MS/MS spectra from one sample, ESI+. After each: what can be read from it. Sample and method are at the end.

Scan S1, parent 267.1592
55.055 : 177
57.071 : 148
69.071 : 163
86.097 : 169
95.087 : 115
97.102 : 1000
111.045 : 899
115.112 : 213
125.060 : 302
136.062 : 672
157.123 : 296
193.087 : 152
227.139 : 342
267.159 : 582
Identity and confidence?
Small ions: 115.112 C7H15O+, 111.045 C6H7O2+, 97.102 C7H13+, 95.087 C7H11+, 86.097 C5H12N+, 69.071 C5H9+, 57.071 C4H9+, 55.055 C4H7+. Retention time: 745 s.

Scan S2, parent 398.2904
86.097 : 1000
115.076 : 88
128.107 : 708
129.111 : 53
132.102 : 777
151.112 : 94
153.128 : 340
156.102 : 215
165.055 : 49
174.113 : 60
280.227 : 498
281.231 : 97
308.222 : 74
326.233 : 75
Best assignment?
C22H40NO5+; most likely C22H39NO5 as [M+H]+. No structure assigned. Retention time: 750 s.
Assigned peaks: m/z 326.233 C18H32NO4+ loss of C4H8O; m/z 308.222 C18H30NO3+ loss of C4H10O2; m/z 280.227 C17H30NO2+; m/z 174.113 C8H16NO3+; m/z 165.055 C9H9O3+; m/z 156.102 C8H14NO2+; m/z 153.128 C10H17O+; m/z 151.112 C10H15O+; m/z 132.102 C6H14NO2+; m/z 128.107 C7H14NO+; m/z 115.076 C6H11O2+; m/z 86.097 C5H12N+

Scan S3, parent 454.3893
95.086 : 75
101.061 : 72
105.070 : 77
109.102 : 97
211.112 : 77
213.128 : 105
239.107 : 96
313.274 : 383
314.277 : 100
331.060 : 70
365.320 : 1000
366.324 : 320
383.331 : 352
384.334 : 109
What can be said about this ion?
Tentatively 5beta-cholestane-3alpha,7alpha,12alpha,26-tetrol, CC(CO)CCCC(C)C1CCC2C3C(O)CC4CC(O)CCC4(C)C3CC(O)C12C or a related isomer (C27H48O4, [M+NH4]+). Likely class: Steroids and steroid derivatives. Retention time: 749 s.
Ranked candidates for C27H48O4 [M+NH4]+: Cholestane-3,7,12,25-tetrol, CC(CCCC(C)(C)O)C1CCC2C3C(O)CC4CC(O)CCC4(C)C3CC(O)C12C, p=16%; 5beta-cholestane-3alpha,7alpha,12alpha,24-tetrol, CC(C)C(O)CCC(C)C1CCC2C3C(O)CC4CC(O)CCC4(C)C3CC(O)C12C, p=6%; 5beta-cholestane-3alpha,7alpha,12alpha,26-tetrol, CC(CO)CCCC(C)C1CCC2C3C(O)CC4CC(O)CCC4(C)C3CC(O)C12C, p=5%; 5beta-Cholestane-3alpha,7alpha,12alpha,23-tetrol, CC(C)CC(O)CC(C)C1CCC2C3C(O)CC4CC(O)CCC4(C)C3CC(O)C12C, p=3%; other, p=70%
Assigned peaks: m/z 383.331 C27H43O+ loss of H9NO3; m/z 365.320 C27H41+ loss of H11NO4; m/z 313.274 C19H37O3+; m/z 213.128 C15H17O+; m/z 109.102 C8H13+; m/z 105.070 C8H9+; m/z 101.061 C5H9O2+; m/z 95.086 C7H11+

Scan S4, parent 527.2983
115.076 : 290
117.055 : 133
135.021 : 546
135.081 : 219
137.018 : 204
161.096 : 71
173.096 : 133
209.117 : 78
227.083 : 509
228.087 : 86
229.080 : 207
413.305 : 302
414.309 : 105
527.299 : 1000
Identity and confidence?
Small ions: 117.055 C5H9O3+. Retention time: 750 s.

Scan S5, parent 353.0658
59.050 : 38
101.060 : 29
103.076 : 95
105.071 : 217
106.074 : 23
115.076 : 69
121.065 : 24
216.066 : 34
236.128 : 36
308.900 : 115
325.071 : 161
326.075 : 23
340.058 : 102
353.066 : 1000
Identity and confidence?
Mass differences fit CO to 325.071. Small ions: 115.076 C6H11O2+, 105.071 C8H9+, 103.076 C5H11O2+, 101.060 C5H9O2+, 59.050 C3H7O+. Retention time: 746 s.

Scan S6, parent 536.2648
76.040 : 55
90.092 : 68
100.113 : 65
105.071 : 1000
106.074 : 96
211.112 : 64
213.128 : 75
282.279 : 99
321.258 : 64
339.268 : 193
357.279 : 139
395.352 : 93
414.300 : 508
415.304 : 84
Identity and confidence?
Small ions: 105.071 C8H9+, 100.113 C6H14N+, 90.092 C4H12NO+, 76.040 C2H6NO2+. Retention time: 745 s.

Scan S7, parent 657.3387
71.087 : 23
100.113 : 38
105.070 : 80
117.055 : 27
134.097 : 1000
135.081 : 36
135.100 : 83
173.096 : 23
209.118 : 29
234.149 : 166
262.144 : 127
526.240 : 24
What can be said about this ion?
Small ions: 134.097 C9H12N+, 105.070 C8H9+. Retention time: 744 s.

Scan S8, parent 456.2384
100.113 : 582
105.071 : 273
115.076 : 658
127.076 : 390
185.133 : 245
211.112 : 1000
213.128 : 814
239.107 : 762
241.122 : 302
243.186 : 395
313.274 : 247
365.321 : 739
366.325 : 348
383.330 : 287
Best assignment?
Ion formula probably C26H34NO6+. Retention time: 752 s.
Ranked candidates for C26H33NO6 [M+H]+: Erythroskyrin, CC1CC2OC(C=CC=CC=CC=CC=CC(O)=C3C(=O)C(C(C)C)N(C)C3=O)C(O)C2O1, p=19%; other, p=81%
Assigned peaks: m/z 241.122 C16H17O2+; m/z 239.107 C16H15O2+; m/z 213.128 C15H17O+; m/z 211.112 C15H15O+; m/z 185.133 C14H17+; m/z 127.076 C7H11O2+; m/z 115.076 C6H11O2+; m/z 105.071 C8H9+; m/z 100.113 C6H14N+

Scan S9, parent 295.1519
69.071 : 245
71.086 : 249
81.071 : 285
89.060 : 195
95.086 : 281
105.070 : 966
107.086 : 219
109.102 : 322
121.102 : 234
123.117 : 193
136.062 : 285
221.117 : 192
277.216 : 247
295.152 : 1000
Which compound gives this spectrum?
Ion formula probably C14H24NaO5+. Another ion of the same compound would help confirm this. Retention time: 754 s.
Assigned peaks: m/z 295.152 C14H24NaO5+ (precursor); m/z 221.117 C13H17O3+ loss of CH7NaO2; m/z 123.117 C9H15+; m/z 121.102 C9H13+; m/z 109.102 C8H13+; m/z 107.086 C8H11+; m/z 105.070 C8H9+; m/z 95.086 C7H11+; m/z 89.060 C4H9O2+; m/z 81.071 C6H9+; m/z 71.086 C5H11+; m/z 69.071 C5H9+

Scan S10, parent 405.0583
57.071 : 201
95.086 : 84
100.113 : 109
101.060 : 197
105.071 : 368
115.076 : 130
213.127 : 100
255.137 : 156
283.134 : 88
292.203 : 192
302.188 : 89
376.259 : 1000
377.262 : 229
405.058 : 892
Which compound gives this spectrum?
Small ions: 115.076 C6H11O2+, 105.071 C8H9+, 101.060 C5H9O2+, 100.113 C6H14N+, 95.086 C7H11+, 57.071 C4H9+. Retention time: 749 s.

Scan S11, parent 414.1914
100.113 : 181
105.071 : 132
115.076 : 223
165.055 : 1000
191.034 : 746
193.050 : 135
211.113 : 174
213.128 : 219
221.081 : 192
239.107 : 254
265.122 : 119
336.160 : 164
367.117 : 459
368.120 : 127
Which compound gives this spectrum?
C23H28NO6+; most likely C23H27NO6 as [M+H]+. No structure assigned. Retention time: 747 s.
Assigned peaks: m/z 336.160 C21H22NO3+ loss of C2H6O3; m/z 265.122 C18H17O2+; m/z 239.107 C16H15O2+; m/z 221.081 C12H13O4+; m/z 213.128 C15H17O+; m/z 211.113 C15H15O+; m/z 193.050 C10H9O4+; m/z 191.034 C10H7O4+; m/z 165.055 C9H9O3+; m/z 115.076 C6H11O2+; m/z 105.071 C8H9+; m/z 100.113 C6H14N+

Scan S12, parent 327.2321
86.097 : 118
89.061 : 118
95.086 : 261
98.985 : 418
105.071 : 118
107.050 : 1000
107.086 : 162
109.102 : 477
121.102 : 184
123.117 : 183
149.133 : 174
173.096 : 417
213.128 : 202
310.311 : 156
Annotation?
Small ions: 149.133 C11H17+, 123.117 C9H15+, 121.102 C9H13+, 109.102 C8H13+, 107.086 C8H11+, 107.050 C7H7O+, 105.071 C8H9+, 95.086 C7H11+, 89.061 C4H9O2+, 86.097 C5H12N+. Retention time: 747 s.

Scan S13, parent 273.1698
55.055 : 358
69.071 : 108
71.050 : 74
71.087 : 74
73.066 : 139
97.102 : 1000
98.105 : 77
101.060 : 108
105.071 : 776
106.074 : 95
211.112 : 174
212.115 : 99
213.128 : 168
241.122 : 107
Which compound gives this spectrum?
Ion formula probably C14H25O5+. Retention time: 753 s.
Assigned peaks: m/z 105.071 C8H9+; m/z 101.060 C5H9O2+; m/z 97.102 C7H13+; m/z 73.066 C4H9O+; m/z 71.087 C5H11+; m/z 71.050 C4H7O+; m/z 69.071 C5H9+; m/z 55.055 C4H7+

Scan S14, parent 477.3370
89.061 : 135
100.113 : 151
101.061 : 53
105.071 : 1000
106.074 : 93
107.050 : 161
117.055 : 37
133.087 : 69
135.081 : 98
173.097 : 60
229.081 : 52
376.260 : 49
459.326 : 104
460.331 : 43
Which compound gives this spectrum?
C32H45O3+; most likely C32H48O5 as [M+H-2H2O]+. No structure assigned. Retention time: 754 s.
Ranked candidates for C32H48O5 [M+H-2H2O]+: Cc1ccc(COC(=O)CCC(C)C2CCC3C4C(O)CC5CC(O)CCC5(C)C4CC(O)C23C)cc1, p=14%; CC(CCC(=O)OCCc1ccccc1)C1CCC2C3C(O)CC4CC(O)CCC4(C)C3CC(O)C12C (in silico), p=7%; other, p=79%
Assigned peaks: m/z 459.326 C32H43O2+ loss of H2O; m/z 173.097 C12H13O+; m/z 135.081 C9H11O+; m/z 107.050 C7H7O+; m/z 105.071 C8H9+; m/z 101.061 C5H9O2+

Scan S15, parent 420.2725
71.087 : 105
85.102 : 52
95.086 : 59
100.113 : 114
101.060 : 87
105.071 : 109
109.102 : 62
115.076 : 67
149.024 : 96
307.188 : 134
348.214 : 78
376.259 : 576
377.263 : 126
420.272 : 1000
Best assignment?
Small ions: 115.076 C6H11O2+, 109.102 C8H13+, 105.071 C8H9+, 101.060 C5H9O2+, 100.113 C6H14N+, 95.086 C7H11+, 85.102 C6H13+, 71.087 C5H11+. Retention time: 751 s.

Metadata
Sample origin: Fusarium fujikuroi
Instrument: Q Exactive
Treatment: unconditioned medium control
Medium: low-nitrogen ICI medium (6 mM NH4NO3)
Material: culture extract
Data set: Fusarium
Keywords: Co-Culture 10% ICI 100% ICI
